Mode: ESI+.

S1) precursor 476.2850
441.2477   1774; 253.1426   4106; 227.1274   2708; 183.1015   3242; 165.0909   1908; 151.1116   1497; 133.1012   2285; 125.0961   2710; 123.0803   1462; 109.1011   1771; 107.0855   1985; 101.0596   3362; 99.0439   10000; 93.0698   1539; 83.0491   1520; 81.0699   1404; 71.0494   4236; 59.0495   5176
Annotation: Likely formula C23H38O9 ([M+NH4]+, ion C23H42NO9+). Eluted at 4.3 min.
Annotated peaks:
  441.2477 = C23H37O8+
  253.1426 = C14H21O4+
  227.1274 = C12H19O4+
  183.1015 = C10H15O3+
  165.0909 = C10H13O2+
  151.1116 = C10H15O+
  109.1011 = C8H13+
  107.0855 = C8H11+
  101.0596 = C5H9O2+
  99.0439 = C5H7O2+
  93.0698 = C7H9+
  83.0491 = C5H7O+
  81.0699 = C6H9+
  71.0494 = C4H7O+
  59.0495 = C3H7O+

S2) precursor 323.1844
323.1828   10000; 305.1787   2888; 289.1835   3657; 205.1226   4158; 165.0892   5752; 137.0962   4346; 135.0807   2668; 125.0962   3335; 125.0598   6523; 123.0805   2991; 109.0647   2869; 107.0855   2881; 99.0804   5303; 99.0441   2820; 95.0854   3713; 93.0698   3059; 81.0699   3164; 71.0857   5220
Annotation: By mass alone: 107.0855 C8H11+, 95.0854 C7H11+, 93.0698 C7H9+, 81.0699 C6H9+, 71.0857 C5H11+. Formula: undetermined. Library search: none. Eluted at 4.3 min.

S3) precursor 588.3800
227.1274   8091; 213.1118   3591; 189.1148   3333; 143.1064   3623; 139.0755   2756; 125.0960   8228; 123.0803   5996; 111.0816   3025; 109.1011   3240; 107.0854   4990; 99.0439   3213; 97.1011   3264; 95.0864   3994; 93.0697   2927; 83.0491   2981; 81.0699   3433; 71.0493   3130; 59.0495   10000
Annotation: By mass alone: 109.1011 C8H13+, 107.0854 C8H11+, 97.1011 C7H13+, 95.0864 C7H11+, 93.0697 C7H9+, 81.0699 C6H9+, 59.0495 C3H7O+. Tentative formulas, best first: C34H55NO5P+ (96% of fragment height). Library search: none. Eluted at 4.3 min.

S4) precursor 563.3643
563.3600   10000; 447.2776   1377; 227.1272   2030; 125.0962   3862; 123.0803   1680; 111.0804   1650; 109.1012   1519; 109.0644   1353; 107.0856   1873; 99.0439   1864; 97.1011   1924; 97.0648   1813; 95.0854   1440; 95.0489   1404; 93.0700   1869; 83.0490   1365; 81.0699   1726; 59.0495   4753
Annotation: By mass alone: 109.1012 C8H13+, 107.0856 C8H11+, 97.1011 C7H13+, 95.0854 C7H11+, 93.0700 C7H9+, 81.0699 C6H9+, 59.0495 C3H7O+. Formula: undetermined. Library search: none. Eluted at 4.3 min.

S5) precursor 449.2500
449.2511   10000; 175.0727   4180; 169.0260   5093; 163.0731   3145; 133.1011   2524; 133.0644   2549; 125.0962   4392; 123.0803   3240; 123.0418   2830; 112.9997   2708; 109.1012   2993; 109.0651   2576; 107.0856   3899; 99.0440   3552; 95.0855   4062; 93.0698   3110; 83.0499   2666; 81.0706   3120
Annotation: Tentative composition C23H38NaO7+. Eluted at 4.4 min.
Annotated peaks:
  449.2511 = precursor
  175.0727 = C9H12NaO2+
  163.0731 = C8H12NaO2+
  133.0644 = C9H9O+
  123.0418 = C5H8NaO2+
  109.1012 = C8H13+
  109.0651 = C7H9O+
  107.0856 = C8H11+
  99.0440 = C5H7O2+
  95.0855 = C7H11+
  93.0698 = C7H9+
  83.0499 = C5H7O+
  81.0706 = C6H9+

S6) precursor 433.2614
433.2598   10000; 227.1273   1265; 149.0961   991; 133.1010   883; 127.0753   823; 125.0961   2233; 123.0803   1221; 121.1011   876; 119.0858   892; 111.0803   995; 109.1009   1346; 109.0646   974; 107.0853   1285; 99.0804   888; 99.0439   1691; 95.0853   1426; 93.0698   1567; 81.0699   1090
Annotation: By mass alone: 119.0858 C9H11+, 109.1009 C8H13+, 107.0853 C8H11+, 95.0853 C7H11+, 93.0698 C7H9+, 81.0699 C6H9+. Tentative formulas, best first: C22H41O6S+ (96% of fragment height). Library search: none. Eluted at 4.4 min.

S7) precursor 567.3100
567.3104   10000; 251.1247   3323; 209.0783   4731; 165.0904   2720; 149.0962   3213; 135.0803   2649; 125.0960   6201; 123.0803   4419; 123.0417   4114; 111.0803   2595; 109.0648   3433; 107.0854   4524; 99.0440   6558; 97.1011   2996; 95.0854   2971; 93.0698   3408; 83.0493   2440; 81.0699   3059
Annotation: By mass alone: 107.0854 C8H11+, 97.1011 C7H13+, 95.0854 C7H11+, 93.0698 C7H9+, 81.0699 C6H9+. Formula: undetermined. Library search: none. Eluted at 4.5 min.

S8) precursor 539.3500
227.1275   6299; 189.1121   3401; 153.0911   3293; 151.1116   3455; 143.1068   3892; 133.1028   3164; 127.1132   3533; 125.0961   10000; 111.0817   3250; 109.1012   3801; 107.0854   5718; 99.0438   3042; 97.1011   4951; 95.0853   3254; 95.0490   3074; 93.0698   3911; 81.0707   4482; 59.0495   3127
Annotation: By mass alone: 109.1012 C8H13+, 107.0854 C8H11+, 97.1011 C7H13+, 95.0853 C7H11+, 93.0698 C7H9+, 81.0707 C6H9+, 59.0495 C3H7O+. Formula: undetermined. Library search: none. Eluted at 4.5 min.

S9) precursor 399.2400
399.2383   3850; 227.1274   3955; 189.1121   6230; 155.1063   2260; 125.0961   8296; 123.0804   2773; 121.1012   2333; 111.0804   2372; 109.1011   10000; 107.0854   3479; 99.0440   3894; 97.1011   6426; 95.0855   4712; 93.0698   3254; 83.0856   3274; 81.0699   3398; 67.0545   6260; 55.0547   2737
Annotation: Likely formula C21H34O7 ([M+H]+, ion C21H35O7+). Eluted at 4.5 min.
Annotated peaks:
  399.2383 = precursor
  227.1274 = C12H19O4+
  189.1121 = C9H17O4+
  155.1063 = C9H15O2+
  111.0804 = C7H11O+
  109.1011 = C8H13+
  107.0854 = C8H11+
  99.0440 = C5H7O2+
  97.1011 = C7H13+
  95.0855 = C7H11+
  93.0698 = C7H9+
  83.0856 = C6H11+
  81.0699 = C6H9+
  67.0545 = C5H7+
  55.0547 = C4H7+

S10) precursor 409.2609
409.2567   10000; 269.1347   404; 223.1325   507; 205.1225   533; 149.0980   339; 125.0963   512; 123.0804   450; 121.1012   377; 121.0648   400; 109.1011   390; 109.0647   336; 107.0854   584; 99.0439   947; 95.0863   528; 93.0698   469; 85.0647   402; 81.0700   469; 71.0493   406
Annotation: By mass alone: 109.1011 C8H13+, 107.0854 C8H11+, 95.0863 C7H11+, 93.0698 C7H9+, 81.0700 C6H9+. Tentative formulas, best first: C20H41O6S+ (91% of fragment height); C23H37O6+ (91% of fragment height). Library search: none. Eluted at 4.5 min.

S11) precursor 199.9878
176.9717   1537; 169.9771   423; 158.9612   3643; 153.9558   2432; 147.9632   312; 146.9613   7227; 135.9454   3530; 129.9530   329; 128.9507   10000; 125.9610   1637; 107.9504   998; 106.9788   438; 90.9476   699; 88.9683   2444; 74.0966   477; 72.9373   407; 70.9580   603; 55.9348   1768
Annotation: Reads as inorganic or metal-containing ion. Eluted at 4.6 min.

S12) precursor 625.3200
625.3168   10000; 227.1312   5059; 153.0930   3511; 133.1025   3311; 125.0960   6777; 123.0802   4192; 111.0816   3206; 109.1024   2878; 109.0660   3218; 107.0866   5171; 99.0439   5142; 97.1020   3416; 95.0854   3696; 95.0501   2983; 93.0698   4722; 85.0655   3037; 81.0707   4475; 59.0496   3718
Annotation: Tentative composition C30H50NaO12+. Eluted at 4.6 min.
Annotated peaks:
  625.3168 = precursor
  111.0816 = C7H11O+
  109.1024 = C8H13+
  109.0660 = C7H9O+
  107.0866 = C8H11+
  99.0439 = C5H7O2+
  97.1020 = C7H13+
  95.0854 = C7H11+
  95.0501 = C6H7O+
  93.0698 = C7H9+
  85.0655 = C5H9O+
  81.0707 = C6H9+
  59.0496 = C3H7O+

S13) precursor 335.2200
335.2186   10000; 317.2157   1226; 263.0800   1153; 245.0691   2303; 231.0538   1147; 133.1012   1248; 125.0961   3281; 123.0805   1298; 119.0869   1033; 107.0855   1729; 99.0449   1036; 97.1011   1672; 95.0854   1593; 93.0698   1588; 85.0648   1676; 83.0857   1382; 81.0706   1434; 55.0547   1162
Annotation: Tentative composition C20H31O4+. A better scan would help confirm this. Eluted at 4.6 min.
Annotated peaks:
  335.2186 = precursor
  107.0855 = C8H11+
  99.0449 = C5H7O2+
  97.1011 = C7H13+
  95.0854 = C7H11+
  93.0698 = C7H9+
  85.0648 = C5H9O+
  83.0857 = C6H11+
  81.0706 = C6H9+
  55.0547 = C4H7+

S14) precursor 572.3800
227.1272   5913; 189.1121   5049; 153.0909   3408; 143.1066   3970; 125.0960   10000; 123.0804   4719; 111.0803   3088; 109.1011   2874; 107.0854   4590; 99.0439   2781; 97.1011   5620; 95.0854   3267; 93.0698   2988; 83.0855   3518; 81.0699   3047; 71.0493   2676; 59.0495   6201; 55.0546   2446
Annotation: By mass alone: 109.1011 C8H13+, 107.0854 C8H11+, 97.1011 C7H13+, 95.0854 C7H11+, 93.0698 C7H9+, 83.0855 C6H11+, 81.0699 C6H9+, 59.0495 C3H7O+, 55.0546 C4H7+. Tentative formulas, best first: C30H54NO9+ (100% of fragment height). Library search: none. Eluted at 4.7 min.

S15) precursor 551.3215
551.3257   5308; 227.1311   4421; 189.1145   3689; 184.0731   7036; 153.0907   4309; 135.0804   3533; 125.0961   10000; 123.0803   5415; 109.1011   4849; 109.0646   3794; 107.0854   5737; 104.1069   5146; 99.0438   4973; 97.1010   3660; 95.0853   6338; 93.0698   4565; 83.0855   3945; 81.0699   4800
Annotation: By mass alone: 109.1011 C8H13+, 107.0854 C8H11+, 104.1069 C5H14NO+, 97.1010 C7H13+, 95.0853 C7H11+, 93.0698 C7H9+, 83.0855 C6H11+, 81.0699 C6H9+. Possible markers: 104.1069 (choline). Formula: undetermined. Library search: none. Eluted at 4.7 min.

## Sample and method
Organism: Homo sapiens
MS platform: Q Exactive
Preparation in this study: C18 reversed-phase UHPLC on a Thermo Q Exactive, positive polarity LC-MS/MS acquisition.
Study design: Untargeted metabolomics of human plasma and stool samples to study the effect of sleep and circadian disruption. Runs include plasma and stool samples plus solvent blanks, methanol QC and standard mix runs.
Method: C18 RP-UHPLC, positive mode, Q Exactive
Material: feces
Title: ONR HumanStudy
